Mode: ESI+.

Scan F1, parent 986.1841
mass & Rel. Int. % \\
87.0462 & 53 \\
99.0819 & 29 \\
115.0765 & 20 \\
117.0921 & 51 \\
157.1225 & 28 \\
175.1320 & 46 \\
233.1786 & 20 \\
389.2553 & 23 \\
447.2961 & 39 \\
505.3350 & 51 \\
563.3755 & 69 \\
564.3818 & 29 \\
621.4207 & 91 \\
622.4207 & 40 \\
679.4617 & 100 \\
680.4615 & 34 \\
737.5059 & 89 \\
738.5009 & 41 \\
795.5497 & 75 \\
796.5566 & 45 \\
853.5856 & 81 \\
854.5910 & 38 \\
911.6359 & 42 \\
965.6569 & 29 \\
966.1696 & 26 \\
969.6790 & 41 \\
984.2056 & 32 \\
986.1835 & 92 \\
Small ions: 117.0921 C6H13O2+, 115.0765 C6H11O2+, 99.0819 C6H11O+. Eluted at 605 s.

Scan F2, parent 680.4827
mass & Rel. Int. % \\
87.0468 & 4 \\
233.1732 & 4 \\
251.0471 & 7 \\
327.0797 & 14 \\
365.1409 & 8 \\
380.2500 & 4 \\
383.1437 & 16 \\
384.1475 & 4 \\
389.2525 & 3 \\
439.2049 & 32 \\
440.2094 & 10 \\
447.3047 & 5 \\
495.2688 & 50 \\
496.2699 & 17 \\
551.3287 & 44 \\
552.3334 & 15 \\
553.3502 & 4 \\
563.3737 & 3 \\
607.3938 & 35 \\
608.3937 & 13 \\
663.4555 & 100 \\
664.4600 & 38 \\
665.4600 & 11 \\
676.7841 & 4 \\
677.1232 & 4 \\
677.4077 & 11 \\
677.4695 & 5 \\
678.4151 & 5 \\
Main product ions: 663.4555 C42H64O4P+, 551.3287 C34H48O4P+, 495.2688 C30H40O4P+. Likely Tris(2,4-di-tert-butylphenyl)phosphate, CC(C)(C)c1ccc(OP(=O)(Oc2ccc(C(C)(C)C)cc2C(C)(C)C)Oc2ccc(C(C)(C)C)cc2C(C)(C)C)c(C(C)(C)C)c1 (C42H63O4P, [M+NH4]+). Eluted at 617 s.
Candidates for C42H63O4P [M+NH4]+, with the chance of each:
- Tris(2,4-di-tert-butylphenyl)phosphate, CC(C)(C)c1ccc(OP(=O)(Oc2ccc(C(C)(C)C)cc2C(C)(C)C)Oc2ccc(C(C)(C)C)cc2C(C)(C)C)c(C(C)(C)C)c1 (76%)
- something else (24%)

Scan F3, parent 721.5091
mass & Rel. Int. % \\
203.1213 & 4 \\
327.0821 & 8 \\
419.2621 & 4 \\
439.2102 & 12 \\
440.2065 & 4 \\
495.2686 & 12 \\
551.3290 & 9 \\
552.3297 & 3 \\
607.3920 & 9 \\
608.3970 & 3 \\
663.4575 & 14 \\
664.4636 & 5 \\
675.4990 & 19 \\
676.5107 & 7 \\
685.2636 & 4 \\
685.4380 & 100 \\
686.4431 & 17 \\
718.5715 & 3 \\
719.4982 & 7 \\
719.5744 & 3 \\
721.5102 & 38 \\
Ion formula probably C44H70N2O4P+. Another ion of the same compound would help confirm this. Some main peaks are unassigned, so the spectrum may be mixed. Eluted at 616 s.

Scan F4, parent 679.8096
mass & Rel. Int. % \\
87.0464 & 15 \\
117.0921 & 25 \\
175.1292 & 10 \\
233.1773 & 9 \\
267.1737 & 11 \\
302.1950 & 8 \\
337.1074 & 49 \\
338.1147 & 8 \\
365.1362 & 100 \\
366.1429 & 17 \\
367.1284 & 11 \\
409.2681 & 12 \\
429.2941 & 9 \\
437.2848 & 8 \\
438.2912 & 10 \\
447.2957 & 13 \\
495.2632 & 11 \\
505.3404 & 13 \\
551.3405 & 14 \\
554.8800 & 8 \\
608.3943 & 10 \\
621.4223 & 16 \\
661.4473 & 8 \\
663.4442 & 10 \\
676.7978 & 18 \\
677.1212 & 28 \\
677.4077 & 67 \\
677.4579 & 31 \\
Small ions: 117.0921 C6H13O2+. Eluted at 615 s.

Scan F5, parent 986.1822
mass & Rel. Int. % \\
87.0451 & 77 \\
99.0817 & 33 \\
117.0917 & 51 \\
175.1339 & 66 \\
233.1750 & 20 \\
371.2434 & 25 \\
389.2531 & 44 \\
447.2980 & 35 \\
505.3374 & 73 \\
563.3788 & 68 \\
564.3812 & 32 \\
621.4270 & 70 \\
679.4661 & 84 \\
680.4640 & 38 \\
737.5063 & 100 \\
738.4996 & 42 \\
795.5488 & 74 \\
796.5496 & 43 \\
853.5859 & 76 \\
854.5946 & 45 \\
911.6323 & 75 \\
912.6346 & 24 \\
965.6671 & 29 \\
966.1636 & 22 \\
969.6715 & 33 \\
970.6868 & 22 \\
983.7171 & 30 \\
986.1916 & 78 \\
Small ions: 99.0817 C6H11O+, 87.0451 C4H7O2+. Eluted at 604 s.

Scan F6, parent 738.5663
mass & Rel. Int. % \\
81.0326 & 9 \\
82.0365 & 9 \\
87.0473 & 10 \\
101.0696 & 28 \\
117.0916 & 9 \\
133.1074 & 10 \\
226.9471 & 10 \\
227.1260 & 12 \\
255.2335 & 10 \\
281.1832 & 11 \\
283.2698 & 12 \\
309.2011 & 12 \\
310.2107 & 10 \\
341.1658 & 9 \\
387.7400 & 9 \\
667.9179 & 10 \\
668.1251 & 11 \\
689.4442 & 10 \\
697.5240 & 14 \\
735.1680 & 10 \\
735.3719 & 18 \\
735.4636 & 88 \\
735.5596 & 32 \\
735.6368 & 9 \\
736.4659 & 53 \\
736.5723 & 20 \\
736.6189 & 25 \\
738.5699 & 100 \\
Composition C44H77NNaO6+; not identified further. Another ion of the same compound would help confirm this. Eluted at 607 s.

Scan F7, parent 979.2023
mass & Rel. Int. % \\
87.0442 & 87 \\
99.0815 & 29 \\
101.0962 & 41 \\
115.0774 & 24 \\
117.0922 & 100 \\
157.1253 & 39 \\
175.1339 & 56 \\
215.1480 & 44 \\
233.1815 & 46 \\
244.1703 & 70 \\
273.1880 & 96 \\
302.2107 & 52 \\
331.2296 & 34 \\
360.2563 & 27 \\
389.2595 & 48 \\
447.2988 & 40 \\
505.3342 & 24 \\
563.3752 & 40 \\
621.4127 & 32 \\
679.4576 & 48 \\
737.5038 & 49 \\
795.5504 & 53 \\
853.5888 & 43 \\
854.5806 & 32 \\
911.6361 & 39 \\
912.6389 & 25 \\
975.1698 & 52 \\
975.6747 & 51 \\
Small ions: 117.0922 C6H13O2+, 99.0815 C6H11O+, 87.0442 C4H7O2+. Eluted at 604 s.

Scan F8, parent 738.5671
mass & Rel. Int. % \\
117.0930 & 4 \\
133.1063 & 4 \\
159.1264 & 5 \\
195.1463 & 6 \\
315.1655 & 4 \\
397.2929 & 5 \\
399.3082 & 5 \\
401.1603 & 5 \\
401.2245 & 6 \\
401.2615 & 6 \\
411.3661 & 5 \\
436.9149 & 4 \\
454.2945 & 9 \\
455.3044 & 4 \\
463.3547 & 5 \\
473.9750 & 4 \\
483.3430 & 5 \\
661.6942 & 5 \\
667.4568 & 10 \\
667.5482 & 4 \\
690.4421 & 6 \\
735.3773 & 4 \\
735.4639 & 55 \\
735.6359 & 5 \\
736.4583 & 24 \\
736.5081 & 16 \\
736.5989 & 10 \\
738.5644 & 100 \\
Ion formula probably C44H77NNaO6+. Another ion of the same compound would help confirm this. Eluted at 613 s.

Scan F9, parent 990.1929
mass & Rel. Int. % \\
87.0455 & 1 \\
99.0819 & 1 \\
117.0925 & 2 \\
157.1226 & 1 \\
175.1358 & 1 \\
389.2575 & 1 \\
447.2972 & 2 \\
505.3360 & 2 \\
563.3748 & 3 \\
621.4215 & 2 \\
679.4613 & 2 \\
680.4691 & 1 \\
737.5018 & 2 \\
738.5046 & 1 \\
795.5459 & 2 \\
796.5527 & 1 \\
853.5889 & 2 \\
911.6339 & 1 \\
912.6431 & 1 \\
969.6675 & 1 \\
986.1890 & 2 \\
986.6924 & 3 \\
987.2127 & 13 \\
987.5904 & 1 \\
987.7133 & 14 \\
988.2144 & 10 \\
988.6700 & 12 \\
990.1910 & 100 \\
Small ions: 117.0925 C6H13O2+, 99.0819 C6H11O+, 87.0455 C4H7O2+. Eluted at 603 s.

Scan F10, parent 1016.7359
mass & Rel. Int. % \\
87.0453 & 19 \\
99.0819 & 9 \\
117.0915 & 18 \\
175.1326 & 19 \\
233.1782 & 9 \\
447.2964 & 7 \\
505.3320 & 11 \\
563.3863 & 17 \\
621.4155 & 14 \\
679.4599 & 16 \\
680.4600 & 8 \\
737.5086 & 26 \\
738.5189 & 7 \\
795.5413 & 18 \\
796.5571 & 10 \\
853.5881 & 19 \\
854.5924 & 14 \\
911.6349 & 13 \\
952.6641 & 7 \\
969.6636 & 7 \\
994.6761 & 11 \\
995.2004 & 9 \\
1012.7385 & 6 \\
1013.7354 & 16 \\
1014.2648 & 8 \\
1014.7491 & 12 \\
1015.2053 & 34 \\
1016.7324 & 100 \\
Small ions: 99.0819 C6H11O+, 87.0453 C4H7O2+. Eluted at 616 s.

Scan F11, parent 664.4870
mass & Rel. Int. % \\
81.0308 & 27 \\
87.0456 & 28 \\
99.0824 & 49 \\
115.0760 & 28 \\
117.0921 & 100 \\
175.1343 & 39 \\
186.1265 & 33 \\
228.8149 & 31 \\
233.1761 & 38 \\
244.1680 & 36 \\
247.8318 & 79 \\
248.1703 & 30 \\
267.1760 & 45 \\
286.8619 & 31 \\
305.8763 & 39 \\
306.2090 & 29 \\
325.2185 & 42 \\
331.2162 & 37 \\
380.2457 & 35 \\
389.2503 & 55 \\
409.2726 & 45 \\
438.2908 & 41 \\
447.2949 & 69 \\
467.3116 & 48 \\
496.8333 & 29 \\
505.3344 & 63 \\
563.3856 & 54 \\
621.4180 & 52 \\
Small ions: 117.0921 C6H13O2+, 87.0456 C4H7O2+. Eluted at 603 s.

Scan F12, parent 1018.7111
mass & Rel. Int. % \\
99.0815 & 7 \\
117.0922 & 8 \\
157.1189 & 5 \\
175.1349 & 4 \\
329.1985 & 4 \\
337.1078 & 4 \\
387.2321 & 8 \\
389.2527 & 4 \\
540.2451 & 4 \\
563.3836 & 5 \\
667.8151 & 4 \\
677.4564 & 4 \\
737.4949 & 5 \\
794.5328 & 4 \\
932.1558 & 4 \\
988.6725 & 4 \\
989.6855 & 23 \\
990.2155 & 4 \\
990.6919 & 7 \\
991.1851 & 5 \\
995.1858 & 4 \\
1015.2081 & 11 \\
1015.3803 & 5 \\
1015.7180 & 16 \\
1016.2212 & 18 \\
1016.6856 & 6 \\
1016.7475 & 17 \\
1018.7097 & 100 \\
Small ions: 117.0922 C6H13O2+, 99.0815 C6H11O+. Eluted at 610 s.

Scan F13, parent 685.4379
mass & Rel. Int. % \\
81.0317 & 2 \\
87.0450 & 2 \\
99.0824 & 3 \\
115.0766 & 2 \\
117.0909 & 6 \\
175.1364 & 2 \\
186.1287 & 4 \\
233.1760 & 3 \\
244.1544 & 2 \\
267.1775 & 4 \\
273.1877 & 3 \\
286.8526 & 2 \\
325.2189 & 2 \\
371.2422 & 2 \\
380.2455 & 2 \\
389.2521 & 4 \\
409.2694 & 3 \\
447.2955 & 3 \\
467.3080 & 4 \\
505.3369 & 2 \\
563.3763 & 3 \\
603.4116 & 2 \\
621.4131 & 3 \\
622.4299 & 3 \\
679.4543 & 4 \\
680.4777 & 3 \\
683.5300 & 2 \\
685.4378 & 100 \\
Ion formula probably C42H63NaO4P+. Another ion of the same compound would help confirm this. Eluted at 616 s.

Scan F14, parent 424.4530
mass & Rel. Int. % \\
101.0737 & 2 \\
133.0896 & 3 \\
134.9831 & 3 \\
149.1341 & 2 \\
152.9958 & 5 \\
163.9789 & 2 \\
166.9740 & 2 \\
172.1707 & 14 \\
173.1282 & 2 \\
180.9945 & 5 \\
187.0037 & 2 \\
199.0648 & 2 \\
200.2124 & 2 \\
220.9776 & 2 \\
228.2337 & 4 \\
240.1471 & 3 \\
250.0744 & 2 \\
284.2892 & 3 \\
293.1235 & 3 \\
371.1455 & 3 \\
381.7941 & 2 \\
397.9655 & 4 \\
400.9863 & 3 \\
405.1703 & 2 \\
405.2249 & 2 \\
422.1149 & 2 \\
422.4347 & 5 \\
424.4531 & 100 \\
Ion formula probably C28H58NO+. This scan alone may not settle the call. Eluted at 599 s.

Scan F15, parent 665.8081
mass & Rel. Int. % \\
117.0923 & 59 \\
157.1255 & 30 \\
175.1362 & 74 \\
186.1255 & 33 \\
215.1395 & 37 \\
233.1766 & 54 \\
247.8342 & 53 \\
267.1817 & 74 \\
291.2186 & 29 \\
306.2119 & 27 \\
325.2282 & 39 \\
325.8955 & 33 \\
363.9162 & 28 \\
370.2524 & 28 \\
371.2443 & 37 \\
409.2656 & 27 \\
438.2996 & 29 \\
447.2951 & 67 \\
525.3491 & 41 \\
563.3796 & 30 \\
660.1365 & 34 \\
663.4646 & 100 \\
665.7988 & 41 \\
Reads as inorganic or metal-containing ion. This scan alone may not settle the call. Eluted at 599 s.

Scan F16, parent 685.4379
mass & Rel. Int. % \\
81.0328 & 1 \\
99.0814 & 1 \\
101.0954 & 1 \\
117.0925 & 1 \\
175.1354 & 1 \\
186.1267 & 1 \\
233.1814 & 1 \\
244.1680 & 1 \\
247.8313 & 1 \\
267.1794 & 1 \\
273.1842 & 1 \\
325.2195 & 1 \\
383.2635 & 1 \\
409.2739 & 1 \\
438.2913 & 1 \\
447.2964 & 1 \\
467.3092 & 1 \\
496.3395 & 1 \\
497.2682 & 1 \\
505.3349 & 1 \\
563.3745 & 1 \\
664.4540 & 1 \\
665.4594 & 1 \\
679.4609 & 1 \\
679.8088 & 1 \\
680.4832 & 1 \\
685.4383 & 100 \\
Ion formula probably C42H63NaO4P+. Another ion of the same compound would help confirm this. Eluted at 617 s.

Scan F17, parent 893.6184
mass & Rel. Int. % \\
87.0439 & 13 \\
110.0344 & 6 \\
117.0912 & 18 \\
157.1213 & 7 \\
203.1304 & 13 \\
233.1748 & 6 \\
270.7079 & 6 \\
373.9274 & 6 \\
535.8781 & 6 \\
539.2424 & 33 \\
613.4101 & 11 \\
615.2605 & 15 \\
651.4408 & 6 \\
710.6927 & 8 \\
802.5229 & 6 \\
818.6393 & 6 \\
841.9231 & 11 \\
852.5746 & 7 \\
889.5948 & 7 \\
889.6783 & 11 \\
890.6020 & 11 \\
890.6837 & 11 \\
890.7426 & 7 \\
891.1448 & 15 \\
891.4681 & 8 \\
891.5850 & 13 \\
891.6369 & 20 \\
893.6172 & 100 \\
Small ions: 110.0344 C4H4N3O+, 87.0439 C4H7O2+. Eluted at 607 s.

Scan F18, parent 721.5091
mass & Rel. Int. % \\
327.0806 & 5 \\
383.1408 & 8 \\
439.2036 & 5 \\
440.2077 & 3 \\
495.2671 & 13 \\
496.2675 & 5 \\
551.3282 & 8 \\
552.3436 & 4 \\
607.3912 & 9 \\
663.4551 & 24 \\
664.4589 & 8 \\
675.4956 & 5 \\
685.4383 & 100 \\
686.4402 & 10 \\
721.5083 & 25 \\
Ion formula probably C44H70N2O4P+. Another ion of the same compound would help confirm this. Some main peaks are unassigned, so the spectrum may be mixed. Eluted at 617 s.

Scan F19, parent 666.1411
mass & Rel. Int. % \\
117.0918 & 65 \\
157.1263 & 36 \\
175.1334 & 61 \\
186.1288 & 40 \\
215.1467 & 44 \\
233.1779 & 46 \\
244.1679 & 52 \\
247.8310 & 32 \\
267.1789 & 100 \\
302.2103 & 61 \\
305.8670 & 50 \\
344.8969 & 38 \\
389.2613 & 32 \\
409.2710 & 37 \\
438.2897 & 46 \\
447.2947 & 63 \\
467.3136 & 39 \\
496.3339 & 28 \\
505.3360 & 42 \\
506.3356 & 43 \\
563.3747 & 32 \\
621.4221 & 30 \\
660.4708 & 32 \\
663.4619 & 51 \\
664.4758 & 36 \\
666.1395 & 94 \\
Reads as inorganic or metal-containing ion. This scan alone may not settle the call. Eluted at 600 s.

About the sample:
Acquired on: maXis
Run type: blank
Data set: Danone fermentation study
